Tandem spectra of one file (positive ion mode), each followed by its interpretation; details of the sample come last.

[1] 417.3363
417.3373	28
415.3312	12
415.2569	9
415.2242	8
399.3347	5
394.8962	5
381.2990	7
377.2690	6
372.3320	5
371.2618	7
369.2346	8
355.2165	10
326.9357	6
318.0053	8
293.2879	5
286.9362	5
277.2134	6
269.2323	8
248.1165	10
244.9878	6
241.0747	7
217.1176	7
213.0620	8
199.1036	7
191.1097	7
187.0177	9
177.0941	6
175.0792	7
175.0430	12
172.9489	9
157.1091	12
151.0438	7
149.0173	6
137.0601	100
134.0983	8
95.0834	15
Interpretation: Ion formula probably C27H45O3+. (p = 0.66). It comes off at 532 s.
Annotated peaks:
  277.2134 C18H29O2+
  137.0601 C8H9O2+

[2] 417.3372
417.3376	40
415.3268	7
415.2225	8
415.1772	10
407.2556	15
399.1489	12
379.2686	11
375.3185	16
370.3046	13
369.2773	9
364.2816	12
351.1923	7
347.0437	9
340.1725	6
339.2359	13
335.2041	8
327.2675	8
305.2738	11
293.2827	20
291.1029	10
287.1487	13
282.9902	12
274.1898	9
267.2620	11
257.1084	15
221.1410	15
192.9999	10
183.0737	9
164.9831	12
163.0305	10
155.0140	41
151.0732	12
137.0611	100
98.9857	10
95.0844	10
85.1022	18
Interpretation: Ion formula probably C27H45O3+. It comes off at 533 s.

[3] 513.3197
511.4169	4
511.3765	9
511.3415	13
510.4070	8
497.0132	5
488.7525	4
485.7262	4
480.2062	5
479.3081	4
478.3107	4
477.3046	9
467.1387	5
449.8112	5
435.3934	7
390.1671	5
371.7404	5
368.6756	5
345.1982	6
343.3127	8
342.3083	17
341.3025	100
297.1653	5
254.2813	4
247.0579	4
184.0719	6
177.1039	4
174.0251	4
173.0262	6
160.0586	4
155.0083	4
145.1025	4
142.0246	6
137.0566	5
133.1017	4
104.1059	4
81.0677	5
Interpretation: A weak lead: LPG 18:0, C24H49O9P, [M+H]+. (p = 0.52). It comes off at 534 s.
Annotated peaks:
  341.3025 C21H41O3+

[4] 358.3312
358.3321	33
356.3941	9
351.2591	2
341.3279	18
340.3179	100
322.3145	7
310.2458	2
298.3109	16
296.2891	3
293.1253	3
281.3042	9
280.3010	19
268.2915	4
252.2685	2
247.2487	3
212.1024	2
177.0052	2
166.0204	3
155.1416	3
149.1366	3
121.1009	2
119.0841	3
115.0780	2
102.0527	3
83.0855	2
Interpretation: Likely formula C21H43NO3 ([M+H]+, ion C21H44NO3+). (p = 0.78). It comes off at 534 s.
Annotated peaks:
  358.3321 C21H44NO3+ precursor
  340.3179 C21H42NO2+ loss of H2O
  298.3109 C19H40NO+ loss of C2H4O2
  280.3010 C19H38N+ loss of C2H6O3

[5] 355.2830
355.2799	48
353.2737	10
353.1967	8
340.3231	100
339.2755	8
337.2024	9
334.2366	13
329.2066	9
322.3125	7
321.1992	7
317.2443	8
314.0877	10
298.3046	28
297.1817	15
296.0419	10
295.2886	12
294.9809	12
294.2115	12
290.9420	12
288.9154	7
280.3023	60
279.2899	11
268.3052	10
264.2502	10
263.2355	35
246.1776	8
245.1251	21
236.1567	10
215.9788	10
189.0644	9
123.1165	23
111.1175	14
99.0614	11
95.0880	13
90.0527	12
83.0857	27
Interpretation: Composition C21H39O4+; not identified further. This scan alone may not settle the call. Some main peaks are unassigned, so the spectrum may be mixed. It comes off at 535 s.

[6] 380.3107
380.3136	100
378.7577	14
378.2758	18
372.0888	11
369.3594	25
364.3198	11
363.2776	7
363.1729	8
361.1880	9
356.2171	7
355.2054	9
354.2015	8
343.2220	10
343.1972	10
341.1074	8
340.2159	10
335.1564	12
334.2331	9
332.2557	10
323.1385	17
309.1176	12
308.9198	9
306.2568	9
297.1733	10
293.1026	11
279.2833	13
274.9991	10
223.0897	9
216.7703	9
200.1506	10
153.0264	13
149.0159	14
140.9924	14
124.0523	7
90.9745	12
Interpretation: Composition C21H43NNaO3+; not identified further. This ion alone may not settle the call. Some main peaks are unassigned, so the spectrum may be mixed. It comes off at 536 s.

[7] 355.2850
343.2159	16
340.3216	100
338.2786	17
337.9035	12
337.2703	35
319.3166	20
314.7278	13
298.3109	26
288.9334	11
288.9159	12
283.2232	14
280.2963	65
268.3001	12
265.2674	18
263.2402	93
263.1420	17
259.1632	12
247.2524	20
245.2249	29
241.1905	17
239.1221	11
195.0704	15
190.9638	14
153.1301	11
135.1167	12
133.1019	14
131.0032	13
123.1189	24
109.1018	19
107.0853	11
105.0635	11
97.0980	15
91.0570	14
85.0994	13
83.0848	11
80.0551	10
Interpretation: Ion formula probably C21H39O4+. Some main peaks are unassigned, so the spectrum may be mixed. It comes off at 536 s.

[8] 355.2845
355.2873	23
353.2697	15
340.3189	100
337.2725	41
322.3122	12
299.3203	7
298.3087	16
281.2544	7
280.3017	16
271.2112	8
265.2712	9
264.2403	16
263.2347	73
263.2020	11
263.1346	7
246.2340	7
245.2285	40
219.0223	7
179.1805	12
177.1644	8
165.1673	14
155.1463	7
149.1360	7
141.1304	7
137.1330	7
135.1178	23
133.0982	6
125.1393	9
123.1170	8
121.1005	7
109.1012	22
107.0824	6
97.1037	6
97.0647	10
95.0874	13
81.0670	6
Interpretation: Composition C21H39O4+; not identified further. It comes off at 537 s.

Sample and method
Species: Mus musculus
Mass spectrometer: maXis
Preparation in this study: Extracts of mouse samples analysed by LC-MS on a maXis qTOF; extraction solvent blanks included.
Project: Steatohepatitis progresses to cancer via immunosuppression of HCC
Keywords: HCC, NAFLD, NASH
Repository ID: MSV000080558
